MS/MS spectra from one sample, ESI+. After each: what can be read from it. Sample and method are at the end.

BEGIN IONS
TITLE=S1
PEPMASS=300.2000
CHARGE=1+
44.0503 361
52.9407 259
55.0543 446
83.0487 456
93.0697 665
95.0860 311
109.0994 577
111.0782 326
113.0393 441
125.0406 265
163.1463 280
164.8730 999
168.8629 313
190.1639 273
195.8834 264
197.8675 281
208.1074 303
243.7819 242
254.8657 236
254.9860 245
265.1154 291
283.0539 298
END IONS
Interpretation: Low-mass fragments fit 95.0860 C7H11+, 93.0697 C7H9+, 55.0543 C4H7+. Eluted at 9.1 min.

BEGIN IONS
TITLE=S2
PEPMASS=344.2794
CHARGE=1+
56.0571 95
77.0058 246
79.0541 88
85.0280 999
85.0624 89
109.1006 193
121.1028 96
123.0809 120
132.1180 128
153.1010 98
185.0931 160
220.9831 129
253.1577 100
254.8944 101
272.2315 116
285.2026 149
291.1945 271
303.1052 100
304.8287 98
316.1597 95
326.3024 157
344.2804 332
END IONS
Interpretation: Composition C19H38NO4+; not identified further. Eluted at 9.3 min.

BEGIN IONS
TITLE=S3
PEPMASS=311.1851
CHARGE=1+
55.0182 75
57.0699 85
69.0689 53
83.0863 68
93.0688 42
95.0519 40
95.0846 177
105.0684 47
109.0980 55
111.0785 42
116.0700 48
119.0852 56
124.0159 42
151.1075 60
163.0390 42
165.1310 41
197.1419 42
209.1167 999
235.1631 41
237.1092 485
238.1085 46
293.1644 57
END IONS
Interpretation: Best ion formula, uncertain: C17H27O5+. Eluted at 9.3 min.

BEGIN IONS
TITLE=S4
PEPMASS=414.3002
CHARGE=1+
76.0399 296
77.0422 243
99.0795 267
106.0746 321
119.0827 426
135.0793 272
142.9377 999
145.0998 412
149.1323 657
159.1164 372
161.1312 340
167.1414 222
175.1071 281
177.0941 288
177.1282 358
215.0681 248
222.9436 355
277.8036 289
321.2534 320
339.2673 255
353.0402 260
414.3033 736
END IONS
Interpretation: Losses from the precursor: C2H5NO2 to 339.2673. Low-mass fragments fit 159.1164 C12H15+, 149.1323 C11H17+, 76.0399 C2H6NO2+. Eluted at 9.4 min.

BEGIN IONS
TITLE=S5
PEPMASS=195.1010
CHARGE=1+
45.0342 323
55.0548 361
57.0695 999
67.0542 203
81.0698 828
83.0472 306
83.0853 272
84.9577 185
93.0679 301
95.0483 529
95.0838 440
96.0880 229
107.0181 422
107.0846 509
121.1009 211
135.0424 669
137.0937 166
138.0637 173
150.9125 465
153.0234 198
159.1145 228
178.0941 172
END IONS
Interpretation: Losses from the precursor: C2H2O3 to 121.1009. Best ion formula, uncertain: C11H15O3+. Eluted at 9.5 min.

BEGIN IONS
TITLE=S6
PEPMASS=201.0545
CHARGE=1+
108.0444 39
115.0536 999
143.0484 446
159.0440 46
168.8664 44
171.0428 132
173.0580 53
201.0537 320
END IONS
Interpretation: Losses from the precursor: CH2O to 171.0428, C3H2O3 to 115.0536. Composition C12H9O3+; not identified further. Eluted at 9.5 min.
Chance of each structure: Piperic Acid, O=C(O)C=CC=Cc1ccc2c(c1)OCO2 as [M+H-H2O]+ (0.30) | 4-(1,3-benzodioxol-5-ylmethylidene)cyclobut-2-en-1-one, O=C1C=CC1=Cc1ccc2c(c1)OCO2 as [M+H]+ (0.03) | something else (0.67)

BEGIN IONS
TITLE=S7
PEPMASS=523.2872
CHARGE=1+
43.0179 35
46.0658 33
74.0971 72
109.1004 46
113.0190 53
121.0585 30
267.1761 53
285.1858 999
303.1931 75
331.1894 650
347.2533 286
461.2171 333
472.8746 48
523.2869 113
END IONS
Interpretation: Losses from the precursor: C6H8O6 to 347.2533. Low-mass fragments fit 74.0971 C4H12N+. Eluted at 9.6 min.

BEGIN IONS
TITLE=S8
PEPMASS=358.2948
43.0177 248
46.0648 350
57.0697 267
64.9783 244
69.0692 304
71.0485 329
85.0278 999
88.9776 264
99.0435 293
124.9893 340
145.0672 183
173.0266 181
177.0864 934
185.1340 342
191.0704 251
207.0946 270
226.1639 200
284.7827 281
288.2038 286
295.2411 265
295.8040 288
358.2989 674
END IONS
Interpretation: Low-mass fragments fit 85.0278 C4H5O2+, 69.0692 C5H9+, 46.0648 C2H8N+. Eluted at 9.7 min.

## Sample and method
Source: Homo sapiens
Acquired on: 6545 Q-TOF LC/MS
Study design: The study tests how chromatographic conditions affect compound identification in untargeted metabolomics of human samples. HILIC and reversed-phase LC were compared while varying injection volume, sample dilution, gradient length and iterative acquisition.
Dose: 5 uL injection
Method: reversed-phase LC
Study: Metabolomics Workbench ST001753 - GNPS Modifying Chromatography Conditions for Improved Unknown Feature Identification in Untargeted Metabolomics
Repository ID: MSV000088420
